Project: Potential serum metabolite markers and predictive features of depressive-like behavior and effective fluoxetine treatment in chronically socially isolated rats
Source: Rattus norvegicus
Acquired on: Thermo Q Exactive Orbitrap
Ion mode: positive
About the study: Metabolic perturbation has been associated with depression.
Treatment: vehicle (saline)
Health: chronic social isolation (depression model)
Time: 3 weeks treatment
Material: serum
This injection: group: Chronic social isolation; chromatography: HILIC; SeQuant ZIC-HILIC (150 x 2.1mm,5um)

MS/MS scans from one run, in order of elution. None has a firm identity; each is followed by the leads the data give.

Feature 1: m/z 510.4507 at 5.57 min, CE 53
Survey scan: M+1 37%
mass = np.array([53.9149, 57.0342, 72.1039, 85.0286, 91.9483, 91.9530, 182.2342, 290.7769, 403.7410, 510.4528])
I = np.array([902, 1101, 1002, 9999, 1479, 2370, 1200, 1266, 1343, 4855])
label = ["", "C3H5O+", "", "C4H5O2+", "", "", "", "", "", "C31H60NO4+ (precursor)"]
Annotation: A weak lead: CAR 24:1, C31H60NO4, [M]+.

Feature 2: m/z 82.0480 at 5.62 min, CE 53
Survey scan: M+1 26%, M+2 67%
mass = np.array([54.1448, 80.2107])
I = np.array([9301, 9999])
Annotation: Best ion formula, uncertain: C4H5N2+. The selected precursor is its M+1 isotope peak.

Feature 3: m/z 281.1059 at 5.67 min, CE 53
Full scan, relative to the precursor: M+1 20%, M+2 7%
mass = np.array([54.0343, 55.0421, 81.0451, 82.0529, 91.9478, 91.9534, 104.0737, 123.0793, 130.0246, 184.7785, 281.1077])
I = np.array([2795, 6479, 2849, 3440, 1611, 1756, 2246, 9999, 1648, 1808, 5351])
label = ["C3H4N+", "", "C4H5N2+", "", "", "", "", "C6H9N3+•", "", "", "C12H17N4O2S+ (precursor)"]
Annotation: Likely formula C12H16N4O2S ([M+H]+, ion C12H17N4O2S+).
Possible structures for C12H16N4O2S [M+H]+ (probability): 0.50 Cc1ncc(Cn2c(C)c(CCO)sc2=O)c(N)n1 | 0.50 something else

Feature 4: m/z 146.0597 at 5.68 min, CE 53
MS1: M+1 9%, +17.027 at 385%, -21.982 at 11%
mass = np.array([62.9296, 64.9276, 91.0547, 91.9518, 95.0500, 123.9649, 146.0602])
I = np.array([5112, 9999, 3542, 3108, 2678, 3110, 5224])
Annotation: The ion is C9H8NO+. This scan alone may not settle the call. Some main peaks are unassigned, so the spectrum may be mixed.

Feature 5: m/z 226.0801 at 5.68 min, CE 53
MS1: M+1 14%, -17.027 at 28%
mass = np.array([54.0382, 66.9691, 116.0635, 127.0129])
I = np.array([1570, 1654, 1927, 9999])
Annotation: The ion is C12H15ClNO+. The selected precursor is its M+2 isotope peak.

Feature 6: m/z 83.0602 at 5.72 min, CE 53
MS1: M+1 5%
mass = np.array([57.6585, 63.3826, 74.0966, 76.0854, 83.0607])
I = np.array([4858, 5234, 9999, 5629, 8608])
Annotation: The ion is C4H7N2+. This scan alone may not settle the call. Some main peaks are unassigned, so the spectrum may be mixed.

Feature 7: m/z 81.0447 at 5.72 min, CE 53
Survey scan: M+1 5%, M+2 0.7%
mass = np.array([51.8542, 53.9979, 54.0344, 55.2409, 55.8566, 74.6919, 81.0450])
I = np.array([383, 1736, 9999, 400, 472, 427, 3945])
label = ["", "", "C3H4N+", "", "", "", "C4H5N2+ (precursor)"]
Annotation: Likely formula C4H4N2 ([M+H]+, ion C4H5N2+).
Possible structures for C4H4N2 [M+H]+ (probability): 0.29 Pyrimidine, c1cncnc1 | 0.07 Pyridazine, c1ccnnc1 | 0.07 Pyrazine, c1cnccn1 | 0.57 something else

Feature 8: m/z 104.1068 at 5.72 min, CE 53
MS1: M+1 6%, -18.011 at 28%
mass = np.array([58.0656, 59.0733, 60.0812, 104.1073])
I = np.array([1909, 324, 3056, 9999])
label = ["C3H8N+", "", "C3H10N+", "C5H14NO+ (precursor)"]
Annotation: Tentatively Choline, C[N+](C)(C)CCO or a related isomer (C5H14NO, [M]+). Class: Organonitrogen compounds.
Possible structures for C5H14NO [M]+ (probability): 0.23 Choline, C[N+](C)(C)CCO | 0.77 something else

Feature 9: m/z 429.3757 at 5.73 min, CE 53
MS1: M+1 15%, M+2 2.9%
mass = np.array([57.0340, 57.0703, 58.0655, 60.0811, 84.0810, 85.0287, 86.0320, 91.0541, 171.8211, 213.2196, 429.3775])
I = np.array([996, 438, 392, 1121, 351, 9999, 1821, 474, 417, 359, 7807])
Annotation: No confident formula. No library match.

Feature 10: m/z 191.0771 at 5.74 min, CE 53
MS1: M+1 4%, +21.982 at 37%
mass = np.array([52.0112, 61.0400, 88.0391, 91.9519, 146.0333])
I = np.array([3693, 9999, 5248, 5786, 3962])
label = ["", "", "C3H6NO2+", "", ""]
Annotation: Best ion formula, uncertain: C5H11N4O4+. Class: Carboxylic acids and derivatives.

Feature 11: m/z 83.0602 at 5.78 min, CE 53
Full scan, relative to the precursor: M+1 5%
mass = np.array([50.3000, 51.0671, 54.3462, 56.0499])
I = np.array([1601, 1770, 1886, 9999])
label = ["", "", "", "C3H6N+"]
Annotation: The ion is C4H7N2+.
Possible structures for C4H6N2 [M+H]+ (probability): 0.07 Fomepizole, Cc1cn[nH]c1 | 0.04 1-Methylimidazole, Cn1ccnc1 | 0.89 something else

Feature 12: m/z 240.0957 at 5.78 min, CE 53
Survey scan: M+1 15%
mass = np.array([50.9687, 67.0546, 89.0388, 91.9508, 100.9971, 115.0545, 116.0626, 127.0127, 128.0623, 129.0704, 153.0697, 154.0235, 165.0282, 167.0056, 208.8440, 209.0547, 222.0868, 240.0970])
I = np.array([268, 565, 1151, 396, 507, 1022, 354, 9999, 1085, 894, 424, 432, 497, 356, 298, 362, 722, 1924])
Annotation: The ion is C13H17ClNO+. The selected precursor is its M+2 isotope peak.

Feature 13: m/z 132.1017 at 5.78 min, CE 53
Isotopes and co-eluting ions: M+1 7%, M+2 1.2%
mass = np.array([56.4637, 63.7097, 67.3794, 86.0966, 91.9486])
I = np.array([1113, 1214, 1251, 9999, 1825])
label = ["", "", "", "C5H12N+", ""]
Annotation: Likely formula C6H13NO2 ([M+H]+, ion C6H14NO2+). Class: Carboxylic acids and derivatives. This scan alone may not settle the call.
Possible structures for C6H13NO2 [M+H]+ (probability): 0.30 Isoleucine, CCC(C)C(N)C(=O)O | 0.12 Leucine, CC(C)CC(N)C(=O)O | 0.08 Norleucine, CCCCC(N)C(=O)O | 0.50 something else

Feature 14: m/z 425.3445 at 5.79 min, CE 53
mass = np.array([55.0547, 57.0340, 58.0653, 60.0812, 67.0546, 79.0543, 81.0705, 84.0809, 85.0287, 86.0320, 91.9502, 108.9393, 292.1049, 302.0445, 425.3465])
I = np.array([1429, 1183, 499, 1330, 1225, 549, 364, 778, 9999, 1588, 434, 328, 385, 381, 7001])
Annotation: The ion is C25H46NO4+. The selected precursor is its M+1 isotope peak.

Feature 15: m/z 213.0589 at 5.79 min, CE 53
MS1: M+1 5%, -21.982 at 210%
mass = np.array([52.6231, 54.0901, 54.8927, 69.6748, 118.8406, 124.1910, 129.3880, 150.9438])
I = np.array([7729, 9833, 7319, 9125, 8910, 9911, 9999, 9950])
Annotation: Best ion formula, uncertain: C5H10N4NaO4+. This ion alone may not settle the call. Some main peaks are unassigned, so the spectrum may be mixed.

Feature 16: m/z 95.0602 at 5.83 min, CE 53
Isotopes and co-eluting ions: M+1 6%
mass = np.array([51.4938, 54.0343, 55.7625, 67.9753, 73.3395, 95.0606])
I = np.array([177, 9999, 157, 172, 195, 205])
label = ["", "C3H4N+", "", "", "", "C5H7N2+ (precursor)"]
Annotation: The ion is C5H7N2+. This scan alone may not settle the call.
